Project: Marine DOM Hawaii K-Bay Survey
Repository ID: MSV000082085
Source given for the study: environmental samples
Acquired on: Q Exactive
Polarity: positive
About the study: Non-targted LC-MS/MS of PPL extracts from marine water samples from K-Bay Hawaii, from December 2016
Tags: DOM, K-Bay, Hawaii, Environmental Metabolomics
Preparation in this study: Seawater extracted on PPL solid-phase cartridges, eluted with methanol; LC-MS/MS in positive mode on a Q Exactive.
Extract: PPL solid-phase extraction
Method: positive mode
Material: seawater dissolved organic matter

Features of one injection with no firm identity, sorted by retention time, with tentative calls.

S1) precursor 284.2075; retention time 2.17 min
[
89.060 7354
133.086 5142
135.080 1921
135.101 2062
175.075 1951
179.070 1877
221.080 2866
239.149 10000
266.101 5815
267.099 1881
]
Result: Small ions: 135.101 C6H15O3+.

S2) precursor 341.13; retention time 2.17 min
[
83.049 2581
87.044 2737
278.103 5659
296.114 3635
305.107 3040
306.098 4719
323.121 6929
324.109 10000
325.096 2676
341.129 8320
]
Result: Likely metal adduct ion.

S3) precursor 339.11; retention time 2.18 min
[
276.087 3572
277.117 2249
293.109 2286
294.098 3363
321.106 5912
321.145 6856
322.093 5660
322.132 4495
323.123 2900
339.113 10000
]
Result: Unassigned.

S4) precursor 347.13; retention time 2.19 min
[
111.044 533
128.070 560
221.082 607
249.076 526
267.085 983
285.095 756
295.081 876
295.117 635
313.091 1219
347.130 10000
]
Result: Likely metal adduct ion.

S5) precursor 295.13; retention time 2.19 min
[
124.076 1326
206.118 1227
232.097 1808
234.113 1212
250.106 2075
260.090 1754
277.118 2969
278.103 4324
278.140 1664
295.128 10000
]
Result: Unknown.

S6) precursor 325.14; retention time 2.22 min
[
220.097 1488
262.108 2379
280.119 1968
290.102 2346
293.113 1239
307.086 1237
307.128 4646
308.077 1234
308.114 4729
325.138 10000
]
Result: Unassigned.

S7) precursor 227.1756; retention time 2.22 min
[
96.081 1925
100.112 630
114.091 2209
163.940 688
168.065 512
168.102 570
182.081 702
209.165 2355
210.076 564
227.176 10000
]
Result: The ion at 114.091 would be the monomer if this is a proton-bound dimer. Small ions: 100.112 C6H14N+, 96.081 C6H10N+.

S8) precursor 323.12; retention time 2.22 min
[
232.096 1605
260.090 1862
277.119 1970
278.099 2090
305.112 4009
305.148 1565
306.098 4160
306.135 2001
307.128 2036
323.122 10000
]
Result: No confident match or formula.
